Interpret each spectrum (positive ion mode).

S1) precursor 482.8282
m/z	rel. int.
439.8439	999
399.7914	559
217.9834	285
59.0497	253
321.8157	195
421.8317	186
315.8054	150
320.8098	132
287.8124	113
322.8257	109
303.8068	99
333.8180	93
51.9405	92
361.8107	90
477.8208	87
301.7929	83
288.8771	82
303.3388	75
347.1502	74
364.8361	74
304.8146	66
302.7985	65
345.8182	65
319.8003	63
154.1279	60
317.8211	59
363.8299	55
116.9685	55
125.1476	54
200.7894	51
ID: Reads as inorganic or metal-containing ion. It comes off at 3.7 min.

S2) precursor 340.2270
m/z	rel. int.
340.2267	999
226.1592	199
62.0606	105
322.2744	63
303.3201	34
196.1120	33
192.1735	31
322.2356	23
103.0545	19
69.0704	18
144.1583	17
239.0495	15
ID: C22H30NO2+; most likely C22H29NO2 as [M+H]+. No structure assigned. This scan alone may not settle the call. It comes off at 3.8 min.
Candidates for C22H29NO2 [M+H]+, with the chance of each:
  N-[2-(4-hydroxyphenyl)ethyl]-8-phenyloctanamide, O=C(CCCCCCCc1ccccc1)NCCc1ccc(O)cc1, p=40%
  CC(C)(C)c1ccc(CCCNC(Cc2ccccc2)C(=O)O)cc1, p=10%
  other, p=50%
Fragment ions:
  340.2267 = C22H30NO2+ (precursor)
  226.1592 = C16H20N+ loss of C6H10O2
  196.1120 = C14H14N+ loss of C8H16O2
  103.0545 = C8H7+
  69.0704 = C5H9+
  62.0606 = C2H8NO+

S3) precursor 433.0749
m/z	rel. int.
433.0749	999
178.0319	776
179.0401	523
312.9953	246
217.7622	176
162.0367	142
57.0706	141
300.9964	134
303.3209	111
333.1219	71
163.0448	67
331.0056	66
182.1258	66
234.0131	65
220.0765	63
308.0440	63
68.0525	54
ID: Tentative composition C18H23Cl2N2O4S+. It comes off at 3.8 min.
Fragment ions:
  433.0749 = C18H23Cl2N2O4S+ (precursor)
  312.9953 = C10H13Cl2NO4S+•
  300.9964 = C12H11Cl2N2OS+ loss of C6H12O3
  234.0131 = C6H14Cl2NO2S+ loss of C12H9NO2
  220.0765 = C15H10NO+
  178.0319 = C9H8NOS+
  162.0367 = C9H8NS+
  57.0706 = C4H9+

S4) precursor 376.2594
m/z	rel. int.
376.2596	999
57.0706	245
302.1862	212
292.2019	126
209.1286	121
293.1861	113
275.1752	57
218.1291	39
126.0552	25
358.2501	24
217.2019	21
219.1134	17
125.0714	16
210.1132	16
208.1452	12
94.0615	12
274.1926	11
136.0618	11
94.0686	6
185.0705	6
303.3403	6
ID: Likely CC(C)(C)C(=O)Nc1cc(NC(=O)C(C)(C)C)cc(NC(=O)C(C)(C)C)c1 (C21H33N3O3, [M+H]+). Class: Benzene and substituted derivatives. It comes off at 3.9 min.
Candidates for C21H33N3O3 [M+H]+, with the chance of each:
  CC(C)(C)C(=O)Nc1cc(NC(=O)C(C)(C)C)cc(NC(=O)C(C)(C)C)c1, p=75%
  other, p=25%
Fragment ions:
  376.2596 = C21H34N3O3+ (precursor)
  358.2501 = C21H32N3O2+ loss of H2O
  302.1862 = C17H24N3O2+ loss of C4H10O
  293.1861 = C16H25N2O3+ loss of C5H9N
  292.2019 = C16H26N3O2+ loss of C5H8O
  275.1752 = C16H23N2O2+ loss of C5H11NO
  274.1926 = C16H24N3O+ loss of C5H10O2
  219.1134 = C12H15N2O2+ loss of C9H19NO
  218.1291 = C12H16N3O+ loss of C9H18O2
  210.1132 = C11H16NO3+ loss of C10H18N2
  209.1286 = C11H17N2O2+ loss of C10H17NO
  208.1452 = C11H18N3O+ loss of C10H16O2
  126.0552 = C6H8NO2+
  125.0714 = C6H9N2O+
  57.0706 = C4H9+

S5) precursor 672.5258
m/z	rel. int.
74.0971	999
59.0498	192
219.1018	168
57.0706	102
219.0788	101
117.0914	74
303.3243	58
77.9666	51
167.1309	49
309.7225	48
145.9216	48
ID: Fragments with one fitting formula: 117.0914 C6H13O2+, 74.0971 C4H12N+. No formula scored well. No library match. It comes off at 3.9 min.

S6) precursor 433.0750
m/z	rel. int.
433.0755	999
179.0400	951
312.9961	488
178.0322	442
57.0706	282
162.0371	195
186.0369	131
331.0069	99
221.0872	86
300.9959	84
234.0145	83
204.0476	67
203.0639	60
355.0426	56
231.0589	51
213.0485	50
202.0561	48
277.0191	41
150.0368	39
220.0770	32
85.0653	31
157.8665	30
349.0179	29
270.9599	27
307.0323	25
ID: Tentative composition C18H23Cl2N2O4S+. It comes off at 4.0 min.
Fragment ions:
  433.0755 = C18H23Cl2N2O4S+ (precursor)
  331.0069 = C13H13Cl2N2O2S+ loss of C5H10O2
  234.0145 = C12H9ClNS+ loss of C6H14ClNO4
  231.0589 = C12H11N2OS+
  213.0485 = C12H9N2S+
  204.0476 = C11H10NOS+
  203.0639 = C11H11N2S+
  186.0369 = C11H8NS+
  178.0322 = C9H8NOS+
  162.0371 = C9H8NS+
  150.0368 = C8H8NS+
  57.0706 = C4H9+

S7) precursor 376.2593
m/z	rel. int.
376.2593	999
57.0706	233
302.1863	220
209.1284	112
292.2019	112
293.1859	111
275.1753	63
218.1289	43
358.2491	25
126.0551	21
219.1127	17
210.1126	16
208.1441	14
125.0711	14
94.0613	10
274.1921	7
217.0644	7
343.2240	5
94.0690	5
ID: Likely CC(C)(C)C(=O)Nc1cc(NC(=O)C(C)(C)C)cc(NC(=O)C(C)(C)C)c1 (C21H33N3O3, [M+H]+). Class: Benzene and substituted derivatives. It comes off at 4.1 min.
Candidates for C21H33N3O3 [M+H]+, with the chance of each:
  CC(C)(C)C(=O)Nc1cc(NC(=O)C(C)(C)C)cc(NC(=O)C(C)(C)C)c1, p=75%
  other, p=25%
Fragment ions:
  376.2593 = C21H34N3O3+ (precursor)
  358.2491 = C21H32N3O2+ loss of H2O
  302.1863 = C17H24N3O2+ loss of C4H10O
  293.1859 = C16H25N2O3+ loss of C5H9N
  292.2019 = C16H26N3O2+ loss of C5H8O
  275.1753 = C16H23N2O2+ loss of C5H11NO
  219.1127 = C12H15N2O2+ loss of C9H19NO
  218.1289 = C12H16N3O+ loss of C9H18O2
  210.1126 = C11H16NO3+ loss of C10H18N2
  209.1284 = C11H17N2O2+ loss of C10H17NO
  208.1441 = C11H18N3O+ loss of C10H16O2
  126.0551 = C6H8NO2+
  125.0711 = C6H9N2O+
  57.0706 = C4H9+

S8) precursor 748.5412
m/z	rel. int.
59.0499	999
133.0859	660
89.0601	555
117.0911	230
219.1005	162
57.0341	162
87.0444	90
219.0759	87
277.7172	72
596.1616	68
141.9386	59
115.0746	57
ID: C36H78NO14+; most likely C36H74O14 as [M+NH4]+. No structure assigned. It comes off at 4.1 min.
Candidates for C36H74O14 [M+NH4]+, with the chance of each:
  CC(CO)OCC(C)OCC(C)OCC(C)OCC(C)OCC(C)OCC(C)OCC(C)OCC(C)OCC(C)OCCOCCOCCO (in silico), p=14%
  OCCCOCCCOCCCOCCCOCC(COCCCOCCCOCCCOCCCO)OCCCOCCCOCCCO, p=3%
  other, p=83%
Fragment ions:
  133.0859 = C6H13O3+
  117.0911 = C6H13O2+
  89.0601 = C4H9O2+
  87.0444 = C4H7O2+
  59.0499 = C3H7O+
  57.0341 = C3H5O+

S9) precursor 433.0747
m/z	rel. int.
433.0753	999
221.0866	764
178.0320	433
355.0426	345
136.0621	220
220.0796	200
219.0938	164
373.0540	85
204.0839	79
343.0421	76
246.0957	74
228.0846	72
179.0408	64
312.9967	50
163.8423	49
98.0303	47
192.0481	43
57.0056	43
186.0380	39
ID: Neutral losses: C2H4O2 to 373.0540. Fragments with one fitting formula: 136.0621 C5H6N5+. No formula scored well. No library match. It comes off at 4.1 min.

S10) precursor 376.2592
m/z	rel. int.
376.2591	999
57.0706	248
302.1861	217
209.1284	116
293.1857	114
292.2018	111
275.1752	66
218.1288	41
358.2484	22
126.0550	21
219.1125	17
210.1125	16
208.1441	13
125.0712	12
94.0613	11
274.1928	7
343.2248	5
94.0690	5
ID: Likely CC(C)(C)C(=O)Nc1cc(NC(=O)C(C)(C)C)cc(NC(=O)C(C)(C)C)c1 (C21H33N3O3, [M+H]+). Class: Benzene and substituted derivatives. It comes off at 4.2 min.
Candidates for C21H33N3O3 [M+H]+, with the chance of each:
  CC(C)(C)C(=O)Nc1cc(NC(=O)C(C)(C)C)cc(NC(=O)C(C)(C)C)c1, p=75%
  other, p=25%
Fragment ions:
  376.2591 = C21H34N3O3+ (precursor)
  292.2018 = C16H26N3O2+ loss of C5H8O
  275.1752 = C16H23N2O2+ loss of C5H11NO
  219.1125 = C12H15N2O2+ loss of C9H19NO
  218.1288 = C12H16N3O+ loss of C9H18O2
  210.1125 = C11H16NO3+ loss of C10H18N2
  209.1284 = C11H17N2O2+ loss of C10H17NO
  208.1441 = C11H18N3O+ loss of C10H16O2
  126.0550 = C6H8NO2+
  125.0712 = C6H9N2O+
  57.0706 = C4H9+

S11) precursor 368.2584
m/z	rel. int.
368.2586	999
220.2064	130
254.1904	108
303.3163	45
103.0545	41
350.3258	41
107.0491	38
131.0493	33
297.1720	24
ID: Tentative composition C24H34NO2+. It comes off at 4.2 min.
Fragment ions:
  368.2586 = C24H34NO2+ (precursor)
  254.1904 = C18H24N+ loss of C6H10O2
  220.2064 = C15H26N+ loss of C9H8O2
  131.0493 = C9H7O+
  107.0491 = C7H7O+
  103.0545 = C8H7+

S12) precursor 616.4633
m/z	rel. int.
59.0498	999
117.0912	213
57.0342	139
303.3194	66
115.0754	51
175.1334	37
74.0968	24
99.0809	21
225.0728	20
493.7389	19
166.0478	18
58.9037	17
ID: Likely PPG (10), CC(O)COC(C)COC(C)COC(C)COC(C)COC(C)COC(C)COC(C)COC(C)COC(C)CO (C30H62O11, [M+NH4]+). Class: Organooxygen compounds. It comes off at 4.2 min.
Candidates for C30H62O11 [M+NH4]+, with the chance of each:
  PPG (10), CC(O)COC(C)COC(C)COC(C)COC(C)COC(C)COC(C)COC(C)COC(C)COC(C)CO, p=81%
  CC(O)COC(C)COC(C)COC(C)COC(C)COCC(C)OCC(C)OCC(C)OCC(C)OCC(C)O, p=6%
  other, p=13%
Fragment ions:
  117.0912 = C6H13O2+
  115.0754 = C6H11O2+
  59.0498 = C3H7O+
  57.0342 = C3H5O+

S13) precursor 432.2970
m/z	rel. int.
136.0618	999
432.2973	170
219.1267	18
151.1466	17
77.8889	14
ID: Tentative composition C23H38N5O3+. It comes off at 4.2 min.
Fragment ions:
  432.2973 = C23H38N5O3+ (precursor)
  136.0618 = C5H6N5+

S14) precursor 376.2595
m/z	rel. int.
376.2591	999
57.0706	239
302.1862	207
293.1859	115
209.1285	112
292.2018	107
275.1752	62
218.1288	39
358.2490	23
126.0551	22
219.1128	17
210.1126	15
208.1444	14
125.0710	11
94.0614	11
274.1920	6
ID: Likely CC(C)(C)C(=O)Nc1cc(NC(=O)C(C)(C)C)cc(NC(=O)C(C)(C)C)c1 (C21H33N3O3, [M+H]+). Class: Benzene and substituted derivatives. It comes off at 4.3 min.
Candidates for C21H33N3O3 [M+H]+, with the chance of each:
  CC(C)(C)C(=O)Nc1cc(NC(=O)C(C)(C)C)cc(NC(=O)C(C)(C)C)c1, p=75%
  other, p=25%
Fragment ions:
  376.2591 = C21H34N3O3+ (precursor)
  358.2490 = C21H32N3O2+ loss of H2O
  302.1862 = C17H24N3O2+ loss of C4H10O
  293.1859 = C16H25N2O3+ loss of C5H9N
  292.2018 = C16H26N3O2+ loss of C5H8O
  275.1752 = C16H23N2O2+ loss of C5H11NO
  219.1128 = C12H15N2O2+ loss of C9H19NO
  218.1288 = C12H16N3O+ loss of C9H18O2
  210.1126 = C11H16NO3+ loss of C10H18N2
  209.1285 = C11H17N2O2+ loss of C10H17NO
  208.1444 = C11H18N3O+ loss of C10H16O2
  126.0551 = C6H8NO2+
  125.0710 = C6H9N2O+
  57.0706 = C4H9+

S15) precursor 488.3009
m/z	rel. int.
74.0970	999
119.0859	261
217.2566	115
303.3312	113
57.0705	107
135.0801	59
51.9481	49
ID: Fragments with one fitting formula: 119.0859 C9H11+, 74.0970 C4H12N+. Candidate ion formulas, none certain: C28H42NO6+ (score 0.45, explains 51%). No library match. It comes off at 4.3 min.

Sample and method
Source given for the study: Staphylococcus
MS platform: Q Exactive HF
Preparation in this study: Butanol extraction of culture supernatant; LC-MS/MS on Q Exactive HF.
Data set: Staphylococcus epidermidis antimicrobial peptides and heterologous BGC knockout
Repository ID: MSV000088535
